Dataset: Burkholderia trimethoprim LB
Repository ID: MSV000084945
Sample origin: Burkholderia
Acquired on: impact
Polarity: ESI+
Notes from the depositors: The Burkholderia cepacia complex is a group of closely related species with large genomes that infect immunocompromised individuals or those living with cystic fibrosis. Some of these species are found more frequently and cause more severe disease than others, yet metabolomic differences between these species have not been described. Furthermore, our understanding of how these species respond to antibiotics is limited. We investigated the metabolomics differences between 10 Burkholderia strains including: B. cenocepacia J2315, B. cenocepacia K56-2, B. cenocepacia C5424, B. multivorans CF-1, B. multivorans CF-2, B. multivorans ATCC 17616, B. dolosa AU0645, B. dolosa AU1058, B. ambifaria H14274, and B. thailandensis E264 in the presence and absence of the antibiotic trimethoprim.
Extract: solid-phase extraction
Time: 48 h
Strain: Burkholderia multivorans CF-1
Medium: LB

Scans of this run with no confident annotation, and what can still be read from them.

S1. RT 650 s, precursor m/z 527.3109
strong (>30%): 120.044 [C7H6NO+]
medium (5-30%): 264.158 [C15H22NO3+] 138.055 [C7H8NO2+] 121.047
weak (<5%): 265.162 127.111 [C8H15O+] 262.143
Result: Best ion formula, uncertain: C30H43N2O6+. (p = 0.81).
Candidates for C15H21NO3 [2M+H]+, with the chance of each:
  N-octanoylanthranilic acid, CCCCCCCC(=O)Nc1ccccc1C(=O)O: 26%
  octanoyl 2-aminobenzoate, CCCCCCCC(=O)OC(=O)c1ccccc1N: 5%
  none of these: 69%

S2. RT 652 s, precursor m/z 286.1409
strong (>30%): 286.140 [C15H21NNaO3+ precursor]
medium (5-30%): 284.199 258.065 160.037 [C7H7NNaO2+] 86.096 [C5H12N+] 132.102 [C6H14NO2+] 120.044 [C7H6NO+]
weak (<5%): 173.084 [C11H11NO+•] 284.126 238.217 184.074
Result: C15H21NNaO3+; most likely C15H21NO3 as [M+Na]+. No structure assigned. Class: Benzene and substituted derivatives. This scan alone may not settle the call. (p = 0.81).
Candidates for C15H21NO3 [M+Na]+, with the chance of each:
  N-octanoylanthranilic acid, CCCCCCCC(=O)Nc1ccccc1C(=O)O: 20%
  (2,2,5,5-tetramethyloxolan-3-yl) 4-aminobenzoate, CC1(C)CC(OC(=O)c2ccc(N)cc2)C(C)(C)O1: 4%
  none of these: 76%

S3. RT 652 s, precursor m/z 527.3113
strong (>30%): 120.044 [C7H6NO+]
medium (5-30%): 264.159 [C15H22NO3+] 138.054 [C7H8NO2+] 121.047
weak (<5%): 127.111 [C8H15O+] 265.163
Result: Best ion formula, uncertain: C30H43N2O6+. (p = 0.81).
Candidates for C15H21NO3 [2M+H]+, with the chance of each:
  N-octanoylanthranilic acid, CCCCCCCC(=O)Nc1ccccc1C(=O)O: 26%
  octanoyl 2-aminobenzoate, CCCCCCCC(=O)OC(=O)c1ccccc1N: 5%
  none of these: 69%

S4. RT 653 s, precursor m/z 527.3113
strong (>30%): 120.044 [C7H6NO+] 264.160 [C15H22NO3+]
medium (5-30%): 138.055 [C7H8NO2+] 121.048
weak (<5%): 265.163 127.112 [C8H15O+]
Result: Best ion formula, uncertain: C30H43N2O6+. (p = 0.81).
Candidates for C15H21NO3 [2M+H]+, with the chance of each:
  N-octanoylanthranilic acid, CCCCCCCC(=O)Nc1ccccc1C(=O)O: 26%
  octanoyl 2-aminobenzoate, CCCCCCCC(=O)OC(=O)c1ccccc1N: 5%
  none of these: 69%

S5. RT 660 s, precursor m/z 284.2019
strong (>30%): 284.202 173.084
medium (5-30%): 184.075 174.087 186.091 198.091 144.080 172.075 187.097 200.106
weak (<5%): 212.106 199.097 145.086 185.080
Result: Fragments with one fitting formula: 144.080 C10H10N+. No formula scored well. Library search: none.

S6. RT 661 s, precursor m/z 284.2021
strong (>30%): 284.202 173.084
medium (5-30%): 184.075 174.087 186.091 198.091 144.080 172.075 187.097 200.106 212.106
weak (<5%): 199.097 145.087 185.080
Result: Fragments with one fitting formula: 144.080 C10H10N+. No formula scored well. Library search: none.

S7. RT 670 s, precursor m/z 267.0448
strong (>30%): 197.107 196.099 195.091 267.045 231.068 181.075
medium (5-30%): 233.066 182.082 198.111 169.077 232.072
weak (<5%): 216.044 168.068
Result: C13H13Cl2N2+; most likely C13H12Cl2N2 as [M+H]+. No structure assigned.

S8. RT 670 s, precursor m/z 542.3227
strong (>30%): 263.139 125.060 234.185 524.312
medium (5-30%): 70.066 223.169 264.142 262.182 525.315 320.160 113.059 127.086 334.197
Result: Mass differences fit H2O to 524.312. Fragments with one fitting formula: 125.060 C7H9O2+. No formula scored well. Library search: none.
